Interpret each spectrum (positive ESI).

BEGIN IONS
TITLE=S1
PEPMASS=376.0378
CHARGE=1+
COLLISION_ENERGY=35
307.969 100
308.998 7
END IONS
[M+H]+ of C15H16Cl3N3O2; best candidate, uncertain: Prochloraz, CCCN(CCOc1c(Cl)cc(Cl)cc1Cl)C(=O)n1ccnc1. A better scan would help confirm this. tR 27.2 min.
Ranked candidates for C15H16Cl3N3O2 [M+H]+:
  Prochloraz, CCCN(CCOc1c(Cl)cc(Cl)cc1Cl)C(=O)n1ccnc1: 0.68
  not listed: 0.32
Assigned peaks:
  308.998 C11H12Cl3N2O2+

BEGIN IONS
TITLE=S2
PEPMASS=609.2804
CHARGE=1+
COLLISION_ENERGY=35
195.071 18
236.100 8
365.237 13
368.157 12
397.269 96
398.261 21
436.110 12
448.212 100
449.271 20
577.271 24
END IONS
Tentatively Methoserpidine, COC(=O)C1C2CC3c4[nH]c5ccc(OC)cc5c4CCN3CC2CC(OC(=O)c2cc(OC)c(OC)c(OC)c2)C1OC or a related isomer (C33H40N2O9, [M+H]+). A better scan would help confirm this. tR 27.2 min.
Ranked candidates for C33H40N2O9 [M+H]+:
  Reserpine, COC(=O)C1C2CC3c4[nH]c5cc(OC)ccc5c4CCN3CC2CC(OC(=O)c2cc(OC)c(OC)c(OC)c2)C1OC: 0.26
  Methoserpidine, COC(=O)C1C2CC3c4[nH]c5ccc(OC)cc5c4CCN3CC2CC(OC(=O)c2cc(OC)c(OC)c(OC)c2)C1OC: 0.22
  COC(=O)C1C2CC3C4=C(CCN3CC2CC(OC(=O)c2cc(OC)c(OC)c(OC)c2)C1OC)C1C=CC(OC)=CC1=N4: 0.03
  not listed: 0.49
Assigned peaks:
  448.212 C27H30NO5+

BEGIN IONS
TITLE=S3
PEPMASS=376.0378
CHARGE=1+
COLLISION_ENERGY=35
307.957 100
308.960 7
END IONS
Best ion formula, uncertain: C15H17Cl3N3O2+. A better scan would help confirm this. Much of the strong signal is not assigned to this ion. tR 27.2 min.

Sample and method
Organism listed for the study: Cucurbita maxima
Instrument: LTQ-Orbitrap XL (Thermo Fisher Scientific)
This injection: isolate: KDRI2022_SE67_CM0001; organism: Cucurbita maxima; treatment: boiled
Data set: LC-MS analysis of boiled squash
Repository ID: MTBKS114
